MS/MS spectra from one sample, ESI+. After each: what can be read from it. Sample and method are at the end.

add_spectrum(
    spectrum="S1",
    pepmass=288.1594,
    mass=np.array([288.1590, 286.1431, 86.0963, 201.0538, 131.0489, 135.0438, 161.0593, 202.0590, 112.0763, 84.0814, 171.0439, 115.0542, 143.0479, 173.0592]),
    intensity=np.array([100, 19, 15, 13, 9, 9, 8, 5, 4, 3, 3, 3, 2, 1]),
    ion=["precursor", "", "C5H12N+", "C12H9O3+", "C9H7O+", "C8H7O2+", "C10H9O2+", "", "C6H10NO+", "C5H10N+", "C11H7O2+", "C9H7+", "C10H7O+", "C11H9O2+"]
)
Ion C17H22NO3+, likely [M+H]+ of C17H21NO3; structure open. (p = 0.99). RT 4.8 min.
Ranked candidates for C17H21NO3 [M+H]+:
- 0.15 5-(1,3-benzodioxol-5-yl)-1-piperidin-1-ylpent-4-en-1-one, O=C(CCC=Cc1ccc2c(c1)OCO2)N1CCCCC1 (in silico)
- 0.85 something else

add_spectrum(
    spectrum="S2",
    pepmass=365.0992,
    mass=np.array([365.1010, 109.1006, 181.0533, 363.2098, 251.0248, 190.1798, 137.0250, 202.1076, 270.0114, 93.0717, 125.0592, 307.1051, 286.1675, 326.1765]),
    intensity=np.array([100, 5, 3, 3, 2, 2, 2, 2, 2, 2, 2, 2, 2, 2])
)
Best ion formula, uncertain: C19H18NaO6+. A better scan would help confirm this. RT 5.0 min.

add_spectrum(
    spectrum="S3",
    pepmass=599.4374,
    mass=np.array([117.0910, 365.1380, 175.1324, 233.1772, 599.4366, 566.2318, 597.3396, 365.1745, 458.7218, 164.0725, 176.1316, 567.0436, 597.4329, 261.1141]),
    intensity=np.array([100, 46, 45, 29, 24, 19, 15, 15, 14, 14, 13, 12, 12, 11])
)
Ion formula C30H63O11+; adduct and structure open. A better scan would help confirm this. Much of the strong signal is not assigned to this ion. RT 4.9 min.

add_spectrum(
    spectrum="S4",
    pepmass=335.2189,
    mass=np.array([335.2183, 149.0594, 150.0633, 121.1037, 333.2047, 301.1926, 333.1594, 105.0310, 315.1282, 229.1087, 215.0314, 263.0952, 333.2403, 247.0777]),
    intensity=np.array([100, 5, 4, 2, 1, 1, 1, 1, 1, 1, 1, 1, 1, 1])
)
Ion formula C18H32NaO4+; adduct and structure open. A better scan would help confirm this. RT 5.1 min.

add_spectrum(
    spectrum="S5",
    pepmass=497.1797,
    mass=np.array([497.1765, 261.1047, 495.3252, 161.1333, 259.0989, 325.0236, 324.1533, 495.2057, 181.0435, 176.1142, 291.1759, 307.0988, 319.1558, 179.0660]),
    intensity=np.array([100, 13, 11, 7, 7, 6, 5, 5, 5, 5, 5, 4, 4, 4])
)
Best ion formula, uncertain: C25H30NaO9+. A better scan would help confirm this. RT 4.8 min.

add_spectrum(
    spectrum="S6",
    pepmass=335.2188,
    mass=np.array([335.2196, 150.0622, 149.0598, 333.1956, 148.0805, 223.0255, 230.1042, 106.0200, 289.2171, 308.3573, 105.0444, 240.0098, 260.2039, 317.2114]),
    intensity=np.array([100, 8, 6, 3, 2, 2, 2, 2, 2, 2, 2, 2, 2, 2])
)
Ion formula C18H32NaO4+; adduct and structure open. A better scan would help confirm this. RT 5.1 min.

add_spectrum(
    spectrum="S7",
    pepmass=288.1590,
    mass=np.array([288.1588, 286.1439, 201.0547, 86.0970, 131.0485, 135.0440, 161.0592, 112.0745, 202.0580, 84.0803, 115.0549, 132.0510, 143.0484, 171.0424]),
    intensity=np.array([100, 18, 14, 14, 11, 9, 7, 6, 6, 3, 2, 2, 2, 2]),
    ion=["precursor", "", "C12H9O3+", "C5H12N+", "C9H7O+", "C8H7O2+", "C10H9O2+", "C6H10NO+", "", "C5H10N+", "C9H7+", "", "C10H7O+", "C11H7O2+"]
)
Ion C17H22NO3+, likely [M+H]+ of C17H21NO3; structure open. Likely class: Benzodioxoles. (p = 0.99). RT 4.8 min.
Ranked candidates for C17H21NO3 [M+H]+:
- 0.15 5-(1,3-benzodioxol-5-yl)-1-piperidin-1-ylpent-4-en-1-one, O=C(CCC=Cc1ccc2c(c1)OCO2)N1CCCCC1 (in silico)
- 0.85 something else

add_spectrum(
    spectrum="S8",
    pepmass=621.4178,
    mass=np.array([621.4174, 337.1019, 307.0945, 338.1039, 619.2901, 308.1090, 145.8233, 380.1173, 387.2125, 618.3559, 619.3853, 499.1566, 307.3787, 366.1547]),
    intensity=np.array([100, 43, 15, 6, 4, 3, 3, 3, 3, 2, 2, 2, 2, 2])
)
Ion formula C30H62NaO11+; adduct and structure open. This ion alone may not settle the call. RT 4.9 min.

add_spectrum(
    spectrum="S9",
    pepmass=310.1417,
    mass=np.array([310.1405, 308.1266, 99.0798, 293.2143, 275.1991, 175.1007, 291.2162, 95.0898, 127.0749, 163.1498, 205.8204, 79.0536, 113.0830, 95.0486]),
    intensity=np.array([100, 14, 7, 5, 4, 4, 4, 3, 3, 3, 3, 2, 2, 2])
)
Ion formula C17H21NNaO3+; adduct and structure open. This ion alone may not settle the call. RT 4.8 min.

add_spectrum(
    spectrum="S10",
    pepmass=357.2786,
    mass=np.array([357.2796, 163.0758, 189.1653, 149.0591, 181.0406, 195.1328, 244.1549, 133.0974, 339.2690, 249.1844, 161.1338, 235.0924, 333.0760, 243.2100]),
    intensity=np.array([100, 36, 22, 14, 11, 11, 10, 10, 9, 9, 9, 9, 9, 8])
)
Best ion formula, uncertain: C24H37O2+. RT 4.9 min.

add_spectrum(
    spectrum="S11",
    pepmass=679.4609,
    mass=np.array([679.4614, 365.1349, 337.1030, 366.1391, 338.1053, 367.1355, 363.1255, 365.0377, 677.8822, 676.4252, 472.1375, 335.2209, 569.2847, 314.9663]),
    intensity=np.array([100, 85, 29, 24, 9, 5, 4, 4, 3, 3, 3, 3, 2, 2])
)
Best ion formula, uncertain: C33H68NaO12+. This ion alone may not settle the call. RT 5.2 min.

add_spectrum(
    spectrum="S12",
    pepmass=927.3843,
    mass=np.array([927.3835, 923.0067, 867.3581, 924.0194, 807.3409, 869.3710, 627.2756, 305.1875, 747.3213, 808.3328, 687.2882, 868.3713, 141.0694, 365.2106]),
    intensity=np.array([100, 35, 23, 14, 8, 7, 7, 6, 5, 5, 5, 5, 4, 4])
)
Mass differences fit C2H4O2 to 867.3581, C6H12O6 to 747.3213. RT 5.1 min.

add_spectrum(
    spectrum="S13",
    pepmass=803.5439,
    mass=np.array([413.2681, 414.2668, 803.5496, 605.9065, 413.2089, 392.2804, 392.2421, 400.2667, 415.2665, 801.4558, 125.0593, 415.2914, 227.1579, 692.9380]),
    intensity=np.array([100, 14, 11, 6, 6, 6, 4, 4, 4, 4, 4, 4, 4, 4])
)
Best ion formula, uncertain: C48H76NaO8+. Likely class: Steroids and steroid derivatives. (p = 0.86). RT 5.0 min.

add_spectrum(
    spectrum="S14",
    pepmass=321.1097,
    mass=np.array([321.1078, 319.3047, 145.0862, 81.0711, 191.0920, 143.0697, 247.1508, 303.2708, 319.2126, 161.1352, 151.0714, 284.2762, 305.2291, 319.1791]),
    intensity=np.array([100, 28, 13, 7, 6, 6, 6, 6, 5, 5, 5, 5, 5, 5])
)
Best ion formula, uncertain: C18H18NaO4+. A better scan would help confirm this. RT 5.2 min.

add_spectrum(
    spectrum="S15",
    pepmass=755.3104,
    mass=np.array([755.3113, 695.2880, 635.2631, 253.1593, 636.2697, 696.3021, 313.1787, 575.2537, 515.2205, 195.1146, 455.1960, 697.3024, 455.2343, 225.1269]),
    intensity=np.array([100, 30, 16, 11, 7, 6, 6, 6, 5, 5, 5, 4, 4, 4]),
    ion=["precursor", "C32H48NaO15+", "", "C18H21O+", "", "", "", "", "C26H36NaO9+", "", "", "", "", "C16H17O+"]
)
Best ion formula, uncertain: C34H52NaO17+. (p = 0.59). RT 4.8 min.

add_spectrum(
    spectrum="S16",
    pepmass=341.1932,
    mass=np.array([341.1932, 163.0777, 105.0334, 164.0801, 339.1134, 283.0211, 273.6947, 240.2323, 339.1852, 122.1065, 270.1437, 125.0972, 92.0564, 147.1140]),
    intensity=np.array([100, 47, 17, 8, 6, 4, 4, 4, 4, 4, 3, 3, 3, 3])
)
Best ion formula, uncertain: C18H29O6+. A better scan would help confirm this. RT 5.2 min.

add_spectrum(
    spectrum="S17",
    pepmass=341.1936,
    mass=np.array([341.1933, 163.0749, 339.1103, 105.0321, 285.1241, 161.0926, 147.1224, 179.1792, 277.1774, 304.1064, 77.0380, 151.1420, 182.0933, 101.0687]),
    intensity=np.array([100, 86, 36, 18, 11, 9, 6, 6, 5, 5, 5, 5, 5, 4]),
    ion=["precursor", "C10H11O2+", "", "C7H5O+", "", "", "", "C13H23+", "C17H25O3+", "", "C6H5+", "", "", ""]
)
Best ion formula, uncertain: C18H29O6+. A better scan would help confirm this. (p = 0.74). RT 5.2 min.

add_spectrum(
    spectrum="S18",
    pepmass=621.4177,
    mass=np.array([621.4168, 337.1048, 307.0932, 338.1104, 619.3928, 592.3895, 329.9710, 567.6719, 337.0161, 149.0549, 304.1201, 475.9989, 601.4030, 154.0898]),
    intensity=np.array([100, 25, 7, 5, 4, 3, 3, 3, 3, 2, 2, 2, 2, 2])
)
Ion formula C30H62NaO11+; adduct and structure open. This ion alone may not settle the call. RT 4.9 min.

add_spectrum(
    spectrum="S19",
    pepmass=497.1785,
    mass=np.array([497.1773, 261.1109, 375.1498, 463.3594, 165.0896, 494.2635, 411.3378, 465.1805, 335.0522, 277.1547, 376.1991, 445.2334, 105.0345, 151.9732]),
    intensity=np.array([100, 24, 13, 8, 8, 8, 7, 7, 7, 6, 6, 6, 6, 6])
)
Best ion formula, uncertain: C25H30NaO9+. A better scan would help confirm this. RT 4.9 min.

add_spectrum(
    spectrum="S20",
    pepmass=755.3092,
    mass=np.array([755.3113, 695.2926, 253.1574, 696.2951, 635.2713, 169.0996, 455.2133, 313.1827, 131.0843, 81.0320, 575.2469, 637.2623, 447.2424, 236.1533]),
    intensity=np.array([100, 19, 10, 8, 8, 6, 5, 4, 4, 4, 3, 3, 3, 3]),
    ion=["precursor", "", "", "", "", "", "", "C13H29O8+", "", "", "C28H40NaO11+", "", "C18H39O12+", ""]
)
Ion formula C34H52NaO17+; adduct and structure open. A better scan would help confirm this. (p = 0.93). RT 4.8 min.

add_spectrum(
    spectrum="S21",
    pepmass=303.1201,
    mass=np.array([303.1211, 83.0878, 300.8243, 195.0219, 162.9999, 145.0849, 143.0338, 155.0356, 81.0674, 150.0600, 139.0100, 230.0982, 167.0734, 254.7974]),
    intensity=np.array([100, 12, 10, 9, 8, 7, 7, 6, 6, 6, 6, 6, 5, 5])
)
Best ion formula, uncertain: C15H20NaO5+. A better scan would help confirm this. RT 4.9 min.

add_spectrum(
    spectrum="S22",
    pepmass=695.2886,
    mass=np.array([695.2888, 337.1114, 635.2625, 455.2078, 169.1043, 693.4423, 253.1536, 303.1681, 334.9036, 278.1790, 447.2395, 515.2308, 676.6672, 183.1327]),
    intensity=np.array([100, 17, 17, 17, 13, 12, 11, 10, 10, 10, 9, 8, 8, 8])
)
Ion formula C32H48NaO15+; adduct and structure open. A better scan would help confirm this. RT 4.8 min.

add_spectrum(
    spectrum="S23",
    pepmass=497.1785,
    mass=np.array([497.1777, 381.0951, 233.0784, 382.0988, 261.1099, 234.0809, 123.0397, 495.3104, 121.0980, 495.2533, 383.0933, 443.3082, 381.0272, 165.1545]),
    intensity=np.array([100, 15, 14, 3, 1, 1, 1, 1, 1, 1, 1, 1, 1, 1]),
    ion=["precursor", "C19H18NaO7+", "", "", "", "", "", "", "", "", "", "", "", ""]
)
Ion C25H30NaO9+, likely [M+Na]+ of C25H30O9; structure open. Likely class: Benzene and substituted derivatives. (p = 0.89). RT 5.0 min.

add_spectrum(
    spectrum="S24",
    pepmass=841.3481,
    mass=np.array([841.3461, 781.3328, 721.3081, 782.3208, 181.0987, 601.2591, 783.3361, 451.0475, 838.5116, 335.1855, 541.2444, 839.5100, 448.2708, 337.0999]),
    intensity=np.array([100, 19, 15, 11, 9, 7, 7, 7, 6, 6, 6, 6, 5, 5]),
    ion=["precursor", "C38H53O17+", "", "", "", "", "", "", "", "", "", "", "", ""]
)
Best ion formula, uncertain: C38H58NaO19+. A better scan would help confirm this. (p = 0.81). RT 4.9 min.

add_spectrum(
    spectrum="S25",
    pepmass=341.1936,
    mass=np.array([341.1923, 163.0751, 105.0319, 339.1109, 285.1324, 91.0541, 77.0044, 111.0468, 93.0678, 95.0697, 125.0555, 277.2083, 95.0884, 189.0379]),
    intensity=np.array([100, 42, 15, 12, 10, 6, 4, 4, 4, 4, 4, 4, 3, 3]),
    ion=["precursor", "C10H11O2+", "C7H5O+", "", "C14H21O6+", "C7H7+", "", "", "", "", "", "", "", "C7H9O6+"]
)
Best ion formula, uncertain: C18H29O6+. A better scan would help confirm this. (p = 0.74). RT 5.2 min.

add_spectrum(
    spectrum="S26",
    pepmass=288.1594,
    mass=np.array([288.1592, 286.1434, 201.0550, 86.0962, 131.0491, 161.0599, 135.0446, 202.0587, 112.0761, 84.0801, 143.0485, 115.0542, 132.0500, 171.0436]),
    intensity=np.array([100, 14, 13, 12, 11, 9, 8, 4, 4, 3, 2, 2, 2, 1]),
    ion=["precursor", "", "C12H9O3+", "C5H12N+", "C9H7O+", "C10H9O2+", "C8H7O2+", "", "C6H10NO+", "C5H10N+", "C10H7O+", "C9H7+", "", "C11H7O2+"]
)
Ion C17H22NO3+, likely [M+H]+ of C17H21NO3; structure open. (p = 0.99). RT 4.8 min.
Ranked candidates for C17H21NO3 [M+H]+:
- 0.15 5-(1,3-benzodioxol-5-yl)-1-piperidin-1-ylpent-4-en-1-one, O=C(CCC=Cc1ccc2c(c1)OCO2)N1CCCCC1 (in silico)
- 0.85 something else

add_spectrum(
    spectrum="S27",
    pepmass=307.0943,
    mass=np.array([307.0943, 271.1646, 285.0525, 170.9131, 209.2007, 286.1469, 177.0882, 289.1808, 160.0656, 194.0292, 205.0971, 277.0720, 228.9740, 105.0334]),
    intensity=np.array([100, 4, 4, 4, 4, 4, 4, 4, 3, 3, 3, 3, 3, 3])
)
Best ion formula, uncertain: C17H16NaO4+. A better scan would help confirm this. RT 4.9 min.

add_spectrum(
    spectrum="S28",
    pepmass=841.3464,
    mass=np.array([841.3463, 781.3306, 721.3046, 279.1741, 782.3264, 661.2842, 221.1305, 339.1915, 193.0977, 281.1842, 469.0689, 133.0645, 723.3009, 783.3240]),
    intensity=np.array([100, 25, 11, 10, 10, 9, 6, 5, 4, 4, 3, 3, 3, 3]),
    ion=["precursor", "", "", "", "", "C32H46NaO13+", "", "C20H28NaO3+", "", "", "C12H21O19+", "C9H9O+", "", ""]
)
Best ion formula, uncertain: C38H58NaO19+. A better scan would help confirm this. (p = 0.81). RT 5.0 min.

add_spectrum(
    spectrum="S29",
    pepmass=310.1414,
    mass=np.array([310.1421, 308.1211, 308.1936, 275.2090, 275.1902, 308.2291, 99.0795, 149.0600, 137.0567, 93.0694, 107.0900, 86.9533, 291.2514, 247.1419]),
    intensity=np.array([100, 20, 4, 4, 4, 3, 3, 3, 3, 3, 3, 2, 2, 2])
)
Ion formula C17H21NNaO3+; adduct and structure open. This ion alone may not settle the call. RT 4.8 min.

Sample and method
Organism or sample type: Homo sapiens
MS platform: maXis
Run details: material: feces
Title: Danone fermentation study
